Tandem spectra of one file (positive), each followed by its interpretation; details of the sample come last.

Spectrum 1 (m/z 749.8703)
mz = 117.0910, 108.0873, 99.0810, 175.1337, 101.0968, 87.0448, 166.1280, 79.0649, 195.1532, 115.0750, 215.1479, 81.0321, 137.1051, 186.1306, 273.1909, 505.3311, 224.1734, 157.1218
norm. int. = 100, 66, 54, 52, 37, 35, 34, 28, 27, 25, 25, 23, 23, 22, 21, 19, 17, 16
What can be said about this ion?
Fragments with one fitting formula: 101.0968 C6H13O+, 99.0810 C6H11O+, 87.0448 C4H7O2+. Eluted at 9.4 min.

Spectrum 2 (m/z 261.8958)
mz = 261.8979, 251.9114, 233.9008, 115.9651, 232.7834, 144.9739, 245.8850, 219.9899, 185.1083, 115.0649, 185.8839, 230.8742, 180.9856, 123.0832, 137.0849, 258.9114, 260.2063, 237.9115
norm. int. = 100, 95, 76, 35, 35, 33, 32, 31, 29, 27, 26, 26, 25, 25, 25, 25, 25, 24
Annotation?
Reads as inorganic or metal-containing ion. Estimated probability 0.65. Eluted at 9.4 min.

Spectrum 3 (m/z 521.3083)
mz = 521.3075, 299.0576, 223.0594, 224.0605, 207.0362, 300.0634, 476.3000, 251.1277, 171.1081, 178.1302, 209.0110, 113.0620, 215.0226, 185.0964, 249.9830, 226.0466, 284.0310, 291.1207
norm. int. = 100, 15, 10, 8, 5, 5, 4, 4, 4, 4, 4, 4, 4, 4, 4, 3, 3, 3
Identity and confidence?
Reads as siloxane background ion. A better scan would help confirm this. Estimated probability 0.83. Eluted at 9.5 min.

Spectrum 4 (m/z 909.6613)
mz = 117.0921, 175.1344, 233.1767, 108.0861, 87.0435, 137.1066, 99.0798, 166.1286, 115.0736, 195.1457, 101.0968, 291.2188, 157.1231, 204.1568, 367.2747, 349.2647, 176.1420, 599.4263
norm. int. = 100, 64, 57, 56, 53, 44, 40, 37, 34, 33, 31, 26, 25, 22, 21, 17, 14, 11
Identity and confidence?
Fragments with one fitting formula: 157.1231 C9H17O2+, 101.0968 C6H13O+. Eluted at 9.5 min.

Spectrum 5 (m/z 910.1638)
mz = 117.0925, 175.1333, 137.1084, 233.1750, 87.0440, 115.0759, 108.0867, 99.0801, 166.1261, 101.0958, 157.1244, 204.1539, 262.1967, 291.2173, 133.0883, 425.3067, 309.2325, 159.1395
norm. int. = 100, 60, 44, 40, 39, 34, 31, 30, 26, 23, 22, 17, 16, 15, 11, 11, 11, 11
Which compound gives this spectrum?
Fragments with one fitting formula: 137.1084 C8H13N2+, 115.0759 C6H11O2+, 87.0440 C4H7O2+. Eluted at 9.5 min.

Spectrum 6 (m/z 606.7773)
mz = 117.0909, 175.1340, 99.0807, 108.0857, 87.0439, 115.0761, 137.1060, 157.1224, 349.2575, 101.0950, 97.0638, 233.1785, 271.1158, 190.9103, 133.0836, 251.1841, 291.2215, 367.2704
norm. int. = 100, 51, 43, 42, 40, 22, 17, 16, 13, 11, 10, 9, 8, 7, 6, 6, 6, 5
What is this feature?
Fragments with one fitting formula: 115.0761 C6H11O2+, 99.0807 C6H11O+, 87.0439 C4H7O2+. Eluted at 9.6 min.

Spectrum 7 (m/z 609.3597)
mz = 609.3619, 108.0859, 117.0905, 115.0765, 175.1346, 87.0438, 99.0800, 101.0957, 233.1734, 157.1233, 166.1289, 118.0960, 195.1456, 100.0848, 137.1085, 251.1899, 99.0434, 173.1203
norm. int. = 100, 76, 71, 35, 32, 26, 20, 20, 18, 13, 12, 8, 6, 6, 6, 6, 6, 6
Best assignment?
Fragments with one fitting formula: 157.1233 C9H17O2+, 87.0438 C4H7O2+. Eluted at 9.6 min.

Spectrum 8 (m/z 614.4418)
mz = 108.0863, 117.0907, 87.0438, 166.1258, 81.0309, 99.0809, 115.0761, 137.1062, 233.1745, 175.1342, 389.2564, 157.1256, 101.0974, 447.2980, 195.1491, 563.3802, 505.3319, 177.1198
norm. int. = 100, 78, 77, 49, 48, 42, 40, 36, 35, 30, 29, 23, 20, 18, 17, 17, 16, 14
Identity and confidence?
Fragments with one fitting formula: 115.0761 C6H11O2+, 99.0809 C6H11O+, 87.0438 C4H7O2+. Eluted at 9.6 min.

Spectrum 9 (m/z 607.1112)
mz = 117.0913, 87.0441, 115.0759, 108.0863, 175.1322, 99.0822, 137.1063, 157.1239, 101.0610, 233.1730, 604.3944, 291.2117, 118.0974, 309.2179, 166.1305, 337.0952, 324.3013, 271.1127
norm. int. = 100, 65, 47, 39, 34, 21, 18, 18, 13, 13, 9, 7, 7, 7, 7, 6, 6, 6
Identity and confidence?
Fragments with one fitting formula: 117.0913 C6H13O2+, 115.0759 C6H11O2+, 87.0441 C4H7O2+. Eluted at 9.6 min.

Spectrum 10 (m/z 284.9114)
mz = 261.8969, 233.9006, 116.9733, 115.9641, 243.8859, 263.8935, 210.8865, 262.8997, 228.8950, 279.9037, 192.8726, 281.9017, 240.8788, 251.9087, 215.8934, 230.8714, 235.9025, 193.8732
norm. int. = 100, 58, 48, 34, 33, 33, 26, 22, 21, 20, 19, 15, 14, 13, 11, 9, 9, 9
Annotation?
Reads as inorganic or metal-containing ion. Estimated probability 0.80. Eluted at 9.6 min.

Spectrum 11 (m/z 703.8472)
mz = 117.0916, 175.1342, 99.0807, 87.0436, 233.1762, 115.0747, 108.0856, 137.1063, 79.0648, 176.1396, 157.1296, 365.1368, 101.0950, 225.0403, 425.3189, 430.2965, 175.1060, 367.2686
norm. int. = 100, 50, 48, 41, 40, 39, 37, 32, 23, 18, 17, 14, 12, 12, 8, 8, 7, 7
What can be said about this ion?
Fragments with one fitting formula: 117.0916 C6H13O2+, 99.0807 C6H11O+, 87.0436 C4H7O2+. Eluted at 9.7 min.

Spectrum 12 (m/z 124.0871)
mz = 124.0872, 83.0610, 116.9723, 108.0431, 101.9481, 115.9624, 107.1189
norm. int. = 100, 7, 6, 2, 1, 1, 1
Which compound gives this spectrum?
Ion formula C6H10N3+; adduct and structure open. A better scan would help confirm this. Eluted at 9.7 min.

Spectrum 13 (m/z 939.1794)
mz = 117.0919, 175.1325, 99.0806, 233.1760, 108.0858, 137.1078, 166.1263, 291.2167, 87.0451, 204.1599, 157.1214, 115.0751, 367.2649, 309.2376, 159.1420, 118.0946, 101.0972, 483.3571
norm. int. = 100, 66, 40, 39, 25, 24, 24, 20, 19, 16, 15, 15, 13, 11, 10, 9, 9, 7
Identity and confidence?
Fragments with one fitting formula: 137.1078 C8H13N2+, 117.0919 C6H13O2+, 99.0806 C6H11O+. Eluted at 9.7 min.

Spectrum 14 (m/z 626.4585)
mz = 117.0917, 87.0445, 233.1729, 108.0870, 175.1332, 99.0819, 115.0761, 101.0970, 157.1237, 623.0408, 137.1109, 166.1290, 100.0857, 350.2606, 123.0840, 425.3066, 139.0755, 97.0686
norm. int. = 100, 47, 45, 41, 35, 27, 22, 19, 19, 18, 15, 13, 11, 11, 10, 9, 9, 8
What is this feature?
Fragments with one fitting formula: 117.0917 C6H13O2+, 115.0761 C6H11O2+, 101.0970 C6H13O+, 87.0445 C4H7O2+. Eluted at 9.8 min.

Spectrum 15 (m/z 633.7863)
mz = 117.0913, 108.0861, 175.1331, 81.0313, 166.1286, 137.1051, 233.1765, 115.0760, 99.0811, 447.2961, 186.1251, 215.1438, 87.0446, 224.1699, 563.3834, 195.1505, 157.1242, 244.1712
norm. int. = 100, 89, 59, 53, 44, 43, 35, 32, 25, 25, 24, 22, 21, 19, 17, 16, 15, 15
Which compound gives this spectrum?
Fragments with one fitting formula: 117.0913 C6H13O2+, 115.0760 C6H11O2+, 99.0811 C6H11O+, 87.0446 C4H7O2+. Eluted at 9.8 min.

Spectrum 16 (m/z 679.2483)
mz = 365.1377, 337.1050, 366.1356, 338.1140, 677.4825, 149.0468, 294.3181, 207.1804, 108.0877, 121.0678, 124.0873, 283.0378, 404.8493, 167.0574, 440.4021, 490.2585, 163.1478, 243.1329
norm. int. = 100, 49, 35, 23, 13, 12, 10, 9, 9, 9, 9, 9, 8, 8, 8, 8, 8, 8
assignment = -, -, -, C18H16N3O4+, -, C6H5N4O+, -, -, -, C5H13OS+, C6H10N3+, -, -, C6H7N4O2+, -, -, C12H19+, -
Annotation?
Ion formula probably C35H35N8O5S+. Estimated probability 0.58. Eluted at 9.8 min.
Structure candidates for C35H34N8O5S [M+H]+, most likely first: 21% [C-]#[N+]C(=Cc1cc2c(s1)-c1ccc(N(C)CCOC(=O)NCc3ccc(COc4nc(N)nc5nc[nH]c45)cc3)cc1C2(C)C)C(=O)OC; 8% COC(=O)C(C#N)=Cc1cc2c(s1)-c1ccc(N(C)CCOC(=O)NCc3ccc(COc4nc(N)nc5nc[nH]c45)cc3)cc1C2(C)C; 71% not listed

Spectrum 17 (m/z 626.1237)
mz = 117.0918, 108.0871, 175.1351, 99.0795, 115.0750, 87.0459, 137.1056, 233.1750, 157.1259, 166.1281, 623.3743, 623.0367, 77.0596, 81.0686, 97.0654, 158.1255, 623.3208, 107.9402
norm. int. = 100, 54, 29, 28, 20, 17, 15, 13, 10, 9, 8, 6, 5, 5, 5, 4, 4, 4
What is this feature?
Fragments with one fitting formula: 117.0918 C6H13O2+, 77.0596 C3H9O2+. Eluted at 9.9 min.

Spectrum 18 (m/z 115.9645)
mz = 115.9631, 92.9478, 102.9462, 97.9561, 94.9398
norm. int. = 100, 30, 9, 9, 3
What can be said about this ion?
Reads as inorganic or metal-containing ion. Estimated probability 0.65. Eluted at 9.9 min.

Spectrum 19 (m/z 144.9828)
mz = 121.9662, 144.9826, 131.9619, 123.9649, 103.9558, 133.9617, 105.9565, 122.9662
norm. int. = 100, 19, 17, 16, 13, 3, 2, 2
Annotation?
Reads as inorganic or metal-containing ion. Estimated probability 0.80. Eluted at 10.0 min.

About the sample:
Species: Homo sapiens
Mass spectrometer: maXis
Sample metadata: extract: ethanol extraction; recent antibiotic use: <1 month; material: stool
Dataset: CMI - UVA Fecal Metabolomics 10.11.2018
